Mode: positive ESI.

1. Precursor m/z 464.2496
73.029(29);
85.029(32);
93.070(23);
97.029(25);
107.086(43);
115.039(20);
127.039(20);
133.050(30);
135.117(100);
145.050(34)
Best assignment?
[M+NH4]+ of C21H34O10; a weak lead is CC1(C)C2C=C(COC3OC(COC4OCC(O)(CO)C4O)C(O)C(O)C3O)CC1C2 or something close to it. It comes off at 5.2 min.
Ranked candidates for C21H34O10 [M+NH4]+: 7% CC1(C)C2CC=C(COC3OC(COC4OCC(O)(CO)C4O)C(O)C(O)C3O)C1C2; 6% CC1(C)C2CC=C(COC3OC(COC4OC(CO)C(O)C4O)C(O)C(O)C3O)C1C2; 6% CC1(C)C2C=C(COC3OC(COC4OCC(O)(CO)C4O)C(O)C(O)C3O)CC1C2; 5% CC1(C)C2CC=C(COC3OC(COC4OCC(O)C(O)C4O)C(O)C(O)C3O)C1C2; 76% something else
Assigned peaks: 73.029 C3H5O2+; 85.029 C4H5O2+; 93.070 C7H9+; 97.029 C5H5O2+; 107.086 C8H11+; 115.039 C5H7O3+; 127.039 C6H7O3+; 133.050 C5H9O4+; 135.117 C10H15+; 145.050 C6H9O4+

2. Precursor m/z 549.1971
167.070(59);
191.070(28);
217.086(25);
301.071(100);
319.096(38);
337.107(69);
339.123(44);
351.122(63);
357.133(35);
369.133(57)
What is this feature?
[M+H]+ of C27H32O12; a weak lead is COc1cc(C2Oc3c(OC)cc(C=CC=O)cc3C2COC2OC(CO)C(O)C(O)C2O)cc(OC)c1O or something close to it. It comes off at 5.2 min.
Ranked candidates for C27H32O12 [M+H]+: 29% COc1cc(C2Oc3c(OC)cc(C=CC=O)cc3C2COC2OC(CO)C(O)C(O)C2O)cc(OC)c1O; 71% something else
Assigned peaks: 167.070 C9H11O3+; 191.070 C11H11O3+; 217.086 C13H13O3+; 301.071 C16H13O6+; 337.107 C20H17O5+; 339.123 C20H19O5+; 351.122 C21H19O5+; 357.133 C20H21O6+; 369.133 C21H21O6+

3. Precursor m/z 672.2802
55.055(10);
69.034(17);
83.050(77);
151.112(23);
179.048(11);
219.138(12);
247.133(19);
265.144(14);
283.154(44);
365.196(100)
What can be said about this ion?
By mass alone: 151.112 C10H15O+, 83.050 C5H7O+, 69.034 C4H5O+, 55.055 C4H7+. Tentative formulas, best first: C38H42NO10+ (score 0.47, explains 97%). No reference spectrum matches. It comes off at 5.3 min.

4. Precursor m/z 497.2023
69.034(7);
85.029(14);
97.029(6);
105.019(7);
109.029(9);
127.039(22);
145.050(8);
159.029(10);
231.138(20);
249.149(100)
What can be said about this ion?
Ion C24H33O11+, likely [M+H]+ of C24H32O11; structure open. It comes off at 5.3 min.
Assigned peaks: 69.034 C4H5O+; 85.029 C4H5O2+; 97.029 C5H5O2+; 105.019 C3H5O4+; 109.029 C6H5O2+; 127.039 C6H7O3+; 145.050 C6H9O4+; 159.029 C6H7O5+; 231.138 C15H19O2+; 249.149 C15H21O3+

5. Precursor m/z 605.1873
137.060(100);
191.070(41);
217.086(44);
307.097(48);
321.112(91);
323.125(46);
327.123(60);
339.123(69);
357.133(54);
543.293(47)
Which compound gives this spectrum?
Ion C29H33O14+, likely [M+H]+ of C29H32O14; structure open. It comes off at 5.3 min.
Assigned peaks: 137.060 C8H9O2+; 191.070 C11H11O3+; 217.086 C13H13O3+; 307.097 C19H15O4+; 321.112 C20H17O4+; 327.123 C19H19O5+; 339.123 C20H19O5+; 357.133 C20H21O6+

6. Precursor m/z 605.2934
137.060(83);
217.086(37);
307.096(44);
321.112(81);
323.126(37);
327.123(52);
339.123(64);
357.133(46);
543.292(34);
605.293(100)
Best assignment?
No confident formula. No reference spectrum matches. It comes off at 5.3 min.

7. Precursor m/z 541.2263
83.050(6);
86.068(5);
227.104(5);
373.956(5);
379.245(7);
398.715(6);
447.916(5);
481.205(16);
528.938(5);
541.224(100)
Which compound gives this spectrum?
Ion formula probably C24H38NaO12+. It comes off at 5.4 min.
Assigned peaks: 83.050 C5H7O+; 227.104 C13H16NaO2+; 379.245 C20H36NaO5+; 481.205 C22H34NaO10+ loss of C2H4O2; 541.224 C24H38NaO12+ (precursor)

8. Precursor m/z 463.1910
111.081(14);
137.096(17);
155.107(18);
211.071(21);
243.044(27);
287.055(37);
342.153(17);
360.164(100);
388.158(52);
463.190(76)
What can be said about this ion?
By mass alone: 111.081 C7H11O+. Tentative formulas, best first: C23H31N2O6S+ (score 0.20, explains 100%). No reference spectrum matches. It comes off at 5.4 min.

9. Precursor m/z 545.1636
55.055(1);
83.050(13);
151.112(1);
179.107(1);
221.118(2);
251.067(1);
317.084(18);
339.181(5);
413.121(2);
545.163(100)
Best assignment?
Ion formula probably C25H30NaO12+. It comes off at 5.4 min.
Assigned peaks: 55.055 C4H7+; 83.050 C5H7O+; 151.112 C10H15O+; 179.107 C11H15O2+; 221.118 C13H17O3+; 251.067 C14H12NaO3+; 317.084 C11H18NaO9+; 339.181 C18H27O6+; 413.121 C20H22NaO8+; 545.163 C25H30NaO12+ (precursor)

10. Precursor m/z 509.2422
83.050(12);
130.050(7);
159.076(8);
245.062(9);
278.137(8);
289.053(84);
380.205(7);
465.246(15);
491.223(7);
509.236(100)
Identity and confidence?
By mass alone: 159.076 C6H11N2O3+, 130.050 C5H8NO3+, 83.050 C5H7O+. No confident formula. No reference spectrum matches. It comes off at 5.4 min.

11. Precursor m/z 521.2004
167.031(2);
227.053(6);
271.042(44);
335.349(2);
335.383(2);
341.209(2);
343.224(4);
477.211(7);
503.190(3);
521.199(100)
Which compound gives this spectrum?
Neutral losses: CO2 to 477.211. Tentative formulas, best first: C20H34N4O10P+ (score 0.28, explains 74%); C25H30N4NaO7+ (score 0.12, explains 78%). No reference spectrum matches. It comes off at 5.5 min.

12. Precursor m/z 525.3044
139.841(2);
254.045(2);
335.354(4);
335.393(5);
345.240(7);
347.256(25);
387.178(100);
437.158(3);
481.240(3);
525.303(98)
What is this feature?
Composition C26H46NaO9+; not identified further. This scan alone may not settle the call. It comes off at 5.7 min.

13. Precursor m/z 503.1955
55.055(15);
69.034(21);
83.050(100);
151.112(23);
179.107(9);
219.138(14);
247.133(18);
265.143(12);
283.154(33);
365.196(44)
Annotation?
By mass alone: 151.112 C10H15O+, 83.050 C5H7O+, 69.034 C4H5O+, 55.055 C4H7+. Tentative formulas, best first: C24H31N4O6S+ (score 0.09, explains 100%). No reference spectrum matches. It comes off at 5.8 min.

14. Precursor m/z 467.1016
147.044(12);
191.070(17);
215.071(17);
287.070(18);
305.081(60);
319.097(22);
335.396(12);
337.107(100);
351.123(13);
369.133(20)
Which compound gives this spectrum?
Tentative formulas, best first: C21H23O10S+ (score 0.12, explains 87%). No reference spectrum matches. It comes off at 5.8 min.

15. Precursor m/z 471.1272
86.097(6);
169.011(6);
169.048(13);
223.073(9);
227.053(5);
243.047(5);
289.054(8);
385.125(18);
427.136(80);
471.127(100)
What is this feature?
Ion formula probably C22H24NaO10+. This scan alone may not settle the call. It comes off at 5.9 min.
Assigned peaks: 169.011 C5H6NaO5+; 169.048 C6H10NaO4+; 223.073 C13H12NaO2+; 227.053 C8H12NaO6+; 243.047 C8H12NaO7+; 289.054 C9H14NaO9+; 385.125 C19H22NaO7+ loss of C3H2O3; 427.136 C21H24NaO8+ loss of CO2; 471.127 C22H24NaO10+ (precursor)

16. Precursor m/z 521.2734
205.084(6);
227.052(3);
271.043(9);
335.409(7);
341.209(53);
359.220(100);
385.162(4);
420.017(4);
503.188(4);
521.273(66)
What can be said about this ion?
Ion formula probably C26H42NaO9+. It comes off at 5.9 min.
Assigned peaks: 205.084 C10H14NaO3+; 271.043 C9H12NaO8+; 341.209 C20H30NaO3+; 359.220 C20H32NaO4+; 521.273 C26H42NaO9+ (precursor)

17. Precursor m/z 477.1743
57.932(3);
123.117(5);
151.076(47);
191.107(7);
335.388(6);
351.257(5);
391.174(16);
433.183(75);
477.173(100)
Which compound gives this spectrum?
Ion formula probably C22H30NaO10+. This scan alone may not settle the call. It comes off at 5.9 min.
Assigned peaks: 123.117 C9H15+; 151.076 C9H11O2+; 191.107 C12H15O2+; 391.174 C19H28NaO7+ loss of C3H2O3; 433.183 C21H30NaO8+ loss of CO2; 477.173 C22H30NaO10+ (precursor)

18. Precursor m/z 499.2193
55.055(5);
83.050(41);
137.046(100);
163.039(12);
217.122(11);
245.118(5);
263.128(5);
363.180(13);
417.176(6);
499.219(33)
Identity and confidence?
Ion formula probably C24H35O11+. This scan alone may not settle the call. It comes off at 6.0 min.

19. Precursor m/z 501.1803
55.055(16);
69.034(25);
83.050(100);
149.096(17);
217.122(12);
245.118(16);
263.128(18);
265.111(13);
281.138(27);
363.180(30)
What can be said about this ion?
By mass alone: 149.096 C10H13O+, 83.050 C5H7O+, 69.034 C4H5O+. Tentative formulas, best first: C23H35O8P2+ (score 0.47, explains 92%); C23H33O10S+ (score 0.20, explains 95%). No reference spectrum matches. It comes off at 6.1 min.

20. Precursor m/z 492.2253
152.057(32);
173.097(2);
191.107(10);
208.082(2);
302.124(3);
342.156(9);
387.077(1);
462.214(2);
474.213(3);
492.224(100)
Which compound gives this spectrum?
Ion C26H30N5O5+, likely [M+H]+ of C26H29N5O5; structure open. It comes off at 6.1 min.
Assigned peaks: 152.057 C5H6N5O+; 173.097 C12H13O+; 191.107 C12H15O2+; 208.082 C8H10N5O2+; 302.124 C14H16N5O3+; 342.156 C17H20N5O3+; 462.214 C25H28N5O4+ loss of CH2O; 474.213 C26H28N5O4+ loss of H2O; 492.224 C26H30N5O5+ (precursor)

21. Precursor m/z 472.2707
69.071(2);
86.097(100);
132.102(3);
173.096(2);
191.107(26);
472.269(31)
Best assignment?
Ion formula probably C27H38NO6+. This scan alone may not settle the call. It comes off at 6.2 min.
Assigned peaks: 86.097 C5H12N+; 191.107 C12H15O2+; 472.269 C27H38NO6+ (precursor)

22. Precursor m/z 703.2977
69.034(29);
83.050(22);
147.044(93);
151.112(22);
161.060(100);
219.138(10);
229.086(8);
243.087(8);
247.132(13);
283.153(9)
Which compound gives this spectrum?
By mass alone: 151.112 C10H15O+, 83.050 C5H7O+, 69.034 C4H5O+. Tentative formulas, best first: C33H51O14S+ (score 0.23, explains 88%). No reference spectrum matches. It comes off at 6.5 min.

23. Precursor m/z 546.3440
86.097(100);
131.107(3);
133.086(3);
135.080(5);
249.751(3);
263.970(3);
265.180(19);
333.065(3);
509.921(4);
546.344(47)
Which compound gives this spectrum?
Ion formula probably C31H48NO7+. It comes off at 6.7 min.
Assigned peaks: 86.097 C5H12N+; 135.080 C9H11O+; 265.180 C16H25O3+; 546.344 C31H48NO7+ (precursor)

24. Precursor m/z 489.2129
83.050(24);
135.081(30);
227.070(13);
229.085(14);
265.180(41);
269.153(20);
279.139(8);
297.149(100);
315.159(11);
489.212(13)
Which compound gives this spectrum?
Ion formula probably C26H33O9+. It comes off at 6.7 min.
Assigned peaks: 83.050 C5H7O+; 135.081 C9H11O+; 227.070 C14H11O3+; 229.085 C14H13O3+; 265.180 C16H25O3+; 269.153 C18H21O2+; 279.139 C19H19O2+; 297.149 C19H21O3+; 315.159 C19H23O4+; 489.212 C26H33O9+ (precursor)

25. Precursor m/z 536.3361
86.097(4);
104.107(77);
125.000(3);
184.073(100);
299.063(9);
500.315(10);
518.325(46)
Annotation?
Tentatively the lipid LPC 18:2;O (C26H50NO8P, [M+H]+). It comes off at 6.8 min.
Assigned peaks: 104.107 C5H14NO+; 184.073 C5H15NO4P+; 500.315 C26H47NO6P+ loss of 2 H2O; 518.325 C26H49NO7P+ loss of H2O

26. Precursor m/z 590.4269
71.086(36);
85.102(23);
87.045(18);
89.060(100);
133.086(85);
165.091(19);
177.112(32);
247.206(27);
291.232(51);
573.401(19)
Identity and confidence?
[M+NH4]+ of C31H56O9; a weak lead is CCCCCCCCCc1ccc(OCCOCCOCCOCCOCCOCCOCCOCCO)cc1 or something close to it. It comes off at 7.3 min.
Ranked candidates for C31H56O9 [M+NH4]+: 30% CCCCCCCCCc1ccc(OCCOCCOCCOCCOCCOCCOCCOCCO)cc1; 20% CCCCCCC(C)(C)c1ccc(OCCOCCOCCOCCOCCOCCOCCOCCO)cc1; 50% something else
Assigned peaks: 71.086 C5H11+; 85.102 C6H13+; 87.045 C4H7O2+; 165.091 C10H13O2+; 247.206 C17H27O+; 291.232 C19H31O2+; 573.401 C31H57O9+ loss of NH3

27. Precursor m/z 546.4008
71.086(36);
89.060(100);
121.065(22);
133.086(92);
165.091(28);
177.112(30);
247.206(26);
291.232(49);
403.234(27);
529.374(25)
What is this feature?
[M+NH4]+ of C29H52O8; a weak lead is CCCCCCCCCc1ccc(OCCOCCOCCOCCOCCOCCOCCO)cc1 or something close to it. It comes off at 7.3 min.
Ranked candidates for C29H52O8 [M+NH4]+: 22% CCCCCCCCCc1ccc(OCCOCCOCCOCCOCCOCCOCCO)cc1; 18% CCCCCCC(C)(C)c1ccc(OCCOCCOCCOCCOCCOCCOCCO)cc1; 60% something else
Assigned peaks: 71.086 C5H11+; 121.065 C8H9O+; 165.091 C10H13O2+; 247.206 C17H27O+; 291.232 C19H31O2+; 403.234 C20H35O8+; 529.374 C29H53O8+ loss of NH3

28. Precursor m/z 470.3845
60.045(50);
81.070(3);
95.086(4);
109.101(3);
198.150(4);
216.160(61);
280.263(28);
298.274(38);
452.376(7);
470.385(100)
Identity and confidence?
Tentatively the lipid Cer 27:2;O4 (C27H51NO5, [M+H]+). It comes off at 7.4 min.
Assigned peaks: 60.045 C2H6NO+; 81.070 C6H9+; 95.086 C7H11+; 109.101 C8H13+; 198.150 C11H20NO2+; 216.160 C11H22NO3+; 280.263 C18H34NO+; 298.274 C18H36NO2+; 452.376 C27H50NO4+ loss of H2O; 470.385 C27H52NO5+ (precursor)

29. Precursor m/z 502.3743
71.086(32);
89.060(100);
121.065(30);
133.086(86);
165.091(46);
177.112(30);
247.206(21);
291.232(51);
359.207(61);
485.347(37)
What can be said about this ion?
[M+NH4]+ of C27H48O7; a weak lead is CCCCCCCCCc1ccc(OCCOCCOCCOCCOCCOCCO)cc1 or something close to it. It comes off at 7.4 min.
Ranked candidates for C27H48O7 [M+NH4]+: 21% CCCCCCC(C)(C)c1ccc(OCCOCCOCCOCCOCCOCCO)cc1; 14% CCCCCCCCCc1ccc(OCCOCCOCCOCCOCCOCCO)cc1; 65% something else
Assigned peaks: 71.086 C5H11+; 121.065 C8H9O+; 165.091 C10H13O2+; 247.206 C17H27O+; 359.207 C18H31O7+; 485.347 C27H49O7+ loss of NH3

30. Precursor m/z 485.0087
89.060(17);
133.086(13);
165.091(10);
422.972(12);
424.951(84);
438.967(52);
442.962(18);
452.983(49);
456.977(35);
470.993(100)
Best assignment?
Reads as inorganic or metal-containing ion. It comes off at 7.4 min.

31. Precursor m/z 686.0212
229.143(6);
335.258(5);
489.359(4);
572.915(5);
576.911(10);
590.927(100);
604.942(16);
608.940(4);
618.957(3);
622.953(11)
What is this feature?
Reads as inorganic or metal-containing ion. It comes off at 7.4 min.

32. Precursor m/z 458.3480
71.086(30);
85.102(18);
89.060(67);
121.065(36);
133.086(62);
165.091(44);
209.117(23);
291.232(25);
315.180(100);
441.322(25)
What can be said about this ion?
[M+NH4]+ of C25H44O6; a weak lead is CCCCCCCCCc1ccc(OCCOCCOCCOCCOCCO)cc1 or something close to it. Class: Benzene and substituted derivatives. It comes off at 7.5 min.
Ranked candidates for C25H44O6 [M+NH4]+: 28% CCCCCCC(C)(C)c1ccc(OCCOCCOCCOCCOCCO)cc1; 14% CCCCCCCCCc1ccc(OCCOCCOCCOCCOCCO)cc1; 58% something else
Assigned peaks: 71.086 C5H11+; 85.102 C6H13+; 121.065 C8H9O+; 165.091 C10H13O2+; 209.117 C12H17O3+; 315.180 C16H27O6+; 441.322 C25H45O6+ loss of NH3

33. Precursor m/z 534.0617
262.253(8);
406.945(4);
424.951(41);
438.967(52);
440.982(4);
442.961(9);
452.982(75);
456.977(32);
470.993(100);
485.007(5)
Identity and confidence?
Reads as inorganic or metal-containing ion. It comes off at 7.5 min.

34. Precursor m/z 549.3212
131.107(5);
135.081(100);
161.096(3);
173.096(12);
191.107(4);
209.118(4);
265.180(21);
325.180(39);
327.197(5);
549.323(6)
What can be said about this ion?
Ion formula probably C32H46NaO6+. Another ion of the same compound would help confirm this. It comes off at 7.6 min.
Assigned peaks: 131.107 C7H15O2+; 135.081 C9H11O+; 173.096 C12H13O+; 191.107 C12H15O2+; 265.180 C16H25O3+; 325.180 C21H25O3+; 327.197 C21H27O3+; 549.323 C32H46NaO6+ (precursor)

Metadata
Species: Ratibida pinnata
Mass spectrometer: Orbitrap Fusion
Material: flower
Setting: botanical garden, adult live plants
Study: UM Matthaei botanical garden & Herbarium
Tags: Plant peptides
Accession: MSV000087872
